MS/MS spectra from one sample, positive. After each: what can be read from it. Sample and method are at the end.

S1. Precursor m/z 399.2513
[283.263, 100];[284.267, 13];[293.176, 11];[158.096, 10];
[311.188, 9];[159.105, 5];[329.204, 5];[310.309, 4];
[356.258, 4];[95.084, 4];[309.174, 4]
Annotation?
Ion formula C18H40O7P+; adduct and structure open. Another ion of the same compound would help confirm this. Some main peaks are unassigned, so the spectrum may be mixed. RT = 7.4 min

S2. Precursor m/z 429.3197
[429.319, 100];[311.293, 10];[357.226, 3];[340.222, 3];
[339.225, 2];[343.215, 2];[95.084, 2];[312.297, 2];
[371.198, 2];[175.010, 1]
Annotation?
Tentative composition C24H45O6+. A better scan would help confirm this. RT = 7.9 min

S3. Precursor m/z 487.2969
[375.171, 100] = C21H28O4P+ loss of C8H16;[319.110, 61] = C17H20O4P+ loss of C12H24;[263.046, 48] = C13H12O4P+;[376.176, 28];
[320.113, 19];[485.112, 19];[431.238, 11];[451.299, 9];
[264.050, 6];[432.235, 6];[485.318, 4];[377.182, 4];
[337.120, 3];[187.148, 3];[393.184, 2];[373.263, 2];
[132.998, 2]
Annotation?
[M+H]+ of C29H43O4P; best candidate, uncertain: CC(C)(C)c1cc2c(c(C(C)(C)C)c1)OP(=O)(O)Oc1c(cc(C(C)(C)C)cc1C(C)(C)C)C2. Class: Organic phosphoric acids and derivatives. RT = 8.3 min.
Chance of each structure for C29H43O4P [M+H]+: CC(C)(C)c1cc2c(c(C(C)(C)C)c1)OP(=O)(O)Oc1c(cc(C(C)(C)C)cc1C(C)(C)C)C2 (0.58); none of these (0.42)

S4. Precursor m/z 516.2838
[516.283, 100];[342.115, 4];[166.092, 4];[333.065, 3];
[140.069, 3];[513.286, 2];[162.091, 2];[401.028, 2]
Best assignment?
Tentative composition C22H46NO10S+. A better scan would help confirm this. RT = 4.4 min

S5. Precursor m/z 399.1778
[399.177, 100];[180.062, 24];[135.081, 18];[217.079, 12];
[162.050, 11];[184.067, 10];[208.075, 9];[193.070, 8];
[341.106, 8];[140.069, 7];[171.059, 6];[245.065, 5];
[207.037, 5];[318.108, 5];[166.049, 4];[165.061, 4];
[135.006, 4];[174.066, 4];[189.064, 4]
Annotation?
Tentative composition C21H28NaO6+. A better scan would help confirm this. RT = 4.8 min

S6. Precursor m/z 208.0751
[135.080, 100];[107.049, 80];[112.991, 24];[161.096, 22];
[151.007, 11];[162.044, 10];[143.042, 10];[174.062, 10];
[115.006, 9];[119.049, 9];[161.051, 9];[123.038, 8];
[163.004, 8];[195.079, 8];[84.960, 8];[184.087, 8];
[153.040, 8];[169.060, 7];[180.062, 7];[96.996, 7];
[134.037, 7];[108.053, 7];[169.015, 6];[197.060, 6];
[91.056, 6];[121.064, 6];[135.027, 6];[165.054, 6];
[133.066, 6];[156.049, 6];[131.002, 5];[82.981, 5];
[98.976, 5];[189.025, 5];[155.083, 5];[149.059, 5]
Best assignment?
No confident match or formula. RT = 4.8 min

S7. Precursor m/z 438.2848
[438.285, 100] = C24H40NO6+ precursor;[274.216, 55] = C18H28NO+ loss of C6H12O5;[292.229, 19];[275.218, 10];
[293.228, 6];[420.274, 5] = C24H38NO5+ loss of H2O;[246.222, 3] = C17H28N+ loss of C7H12O6;[290.206, 3]
Which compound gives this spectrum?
Tentative composition C24H40NO6+. A better scan would help confirm this. RT = 4.8 min

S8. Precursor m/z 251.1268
[209.117, 100] = C12H17O3+ loss of C2H2O;[135.044, 24] = C8H7O2+ loss of C6H12O2;[153.054, 23] = C8H9O3+ loss of C6H10O;[139.040, 14];
[210.123, 8];[121.027, 7];[105.072, 5];[205.122, 4] = C13H17O2+ loss of CH2O2
Identity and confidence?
Ion C14H19O4+, likely [M+H]+ of C14H18O4; structure open. RT = 6.0 min

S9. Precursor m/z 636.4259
[184.074, 100] = C5H15NO4P+;[343.219, 21];[373.231, 16];[636.430, 11] = C32H63NO9P+ precursor;
[633.358, 8];[311.296, 7] = C20H39O2+;[185.080, 6];[356.212, 6];
[345.241, 5] = C22H33O3+;[82.946, 5]
What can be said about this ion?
Tentative composition C32H63NO9P+. A better scan would help confirm this. RT = 7.8 min

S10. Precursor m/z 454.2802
[454.280, 100] = C24H40NO7+ precursor;[290.211, 64] = C18H28NO2+ loss of C6H12O5;[291.215, 18];[262.216, 7] = C17H28NO+ loss of C7H12O6;
[436.270, 6] = C24H38NO6+ loss of H2O;[308.223, 6] = C18H30NO3+ loss of C6H10O4;[272.200, 5] = C18H26NO+ loss of C6H14O6;[233.030, 4];
[274.219, 4]
Which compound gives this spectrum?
Ion C24H40NO7+, likely [M+H]+ of C24H39NO7; structure open. RT = 4.5 min

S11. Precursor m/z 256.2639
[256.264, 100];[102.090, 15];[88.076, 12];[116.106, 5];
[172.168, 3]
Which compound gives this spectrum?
Ion formula C16H34NO+; adduct and structure open. A better scan would help confirm this. RT = 8.3 min

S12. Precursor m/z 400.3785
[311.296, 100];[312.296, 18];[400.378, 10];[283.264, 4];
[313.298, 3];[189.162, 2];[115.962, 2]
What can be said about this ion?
Ion formula C24H50NO3+; adduct and structure open. A better scan would help confirm this. RT = 8.3 min

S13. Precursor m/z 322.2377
[322.238, 100] = C19H32NO3+ precursor;[290.212, 49] = C18H28NO2+ loss of CH4O;[291.216, 12];[262.216, 10] = C17H28NO+ loss of C2H4O2;
[179.132, 6];[136.075, 5] = C8H10NO+ loss of C11H22O2;[123.067, 4];[122.059, 4];
[192.141, 2];[292.221, 2];[180.130, 1];[137.081, 1];
[263.223, 1];[206.155, 1]
What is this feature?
[M+H]+ of C19H31NO3; a weak lead is methyl 12-(5-hydroxy-6-methyl-2-pyridinyl)dodecanoate, COC(=O)CCCCCCCCCCCc1ccc(O)c(C)n1 or something close to it. RT = 5.3 min.
Chance of each structure for C19H31NO3 [M+H]+: methyl 12-(5-hydroxy-6-methyl-2-pyridinyl)dodecanoate, COC(=O)CCCCCCCCCCCc1ccc(O)c(C)n1 (0.27); none of these (0.73)

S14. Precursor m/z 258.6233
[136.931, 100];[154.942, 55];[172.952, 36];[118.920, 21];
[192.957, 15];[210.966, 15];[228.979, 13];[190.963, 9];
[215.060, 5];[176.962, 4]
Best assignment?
Reads as inorganic or metal-containing ion. RT = 6.8 min

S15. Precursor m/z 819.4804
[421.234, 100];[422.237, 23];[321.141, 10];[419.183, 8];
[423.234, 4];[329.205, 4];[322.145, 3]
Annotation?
Tentative composition C36H78NaO14P2+. RT = 7.3 min

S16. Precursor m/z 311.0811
[156.077, 100] = C6H10N3O2+ from *Nc1cc(OC)nc(OC)n1;[108.044, 41] = C6H6NO+;[156.011, 36] = C6H6NO2S+ from *S(=O)(=O)c1ccc(N)cc1;[92.050, 20] = C6H6N+ from *c1ccc(N)cc1;
[311.081, 14] = C12H15N4O4S+ precursor;[245.103, 11] = C12H13N4O2+ loss of H2O2S;[154.061, 11] = C6H8N3O2+ from *Nc1cc(OC)nc(OC)n1;[173.058, 10];
[218.023, 9] = C6H8N3O4S+ from *S(=O)(=O)Nc1cc(OC)nc(OC)n1;[155.068, 7];[157.079, 6];[230.080, 4];
[127.050, 4] = C5H7N2O2+ loss of C7H8N2O2S;[141.053, 4];[109.047, 3];[157.014, 2];
[93.054, 2]
What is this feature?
Likely Sulfadimethoxine, COc1cc(NS(=O)(=O)c2ccc(N)cc2)nc(OC)n1 (C12H14N4O4S, [M+H]+). Class: Benzene and substituted derivatives. RT = 4.4 min.
Chance of each structure for C12H14N4O4S [M+H]+: Sulfadimethoxine, COc1cc(NS(=O)(=O)c2ccc(N)cc2)nc(OC)n1 (0.79); sulphamoprine, COc1cc(OC)nc(NS(=O)(=O)c2ccc(N)cc2)n1 (0.09); Sulfadoxine, COc1ncnc(NS(=O)(=O)c2ccc(N)cc2)c1OC (0.05); none of these (0.07)

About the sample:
Organism or sample type: Homo sapiens
Instrument: maXis
Preparation in this study: Plasma extracts analysed by reversed-phase C18 LC-MS/MS on a maXis QTOF in positive mode.
Method: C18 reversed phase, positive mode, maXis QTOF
Material: blood plasma
Data set: ONR - Human-Plasma - QTOF
Accession: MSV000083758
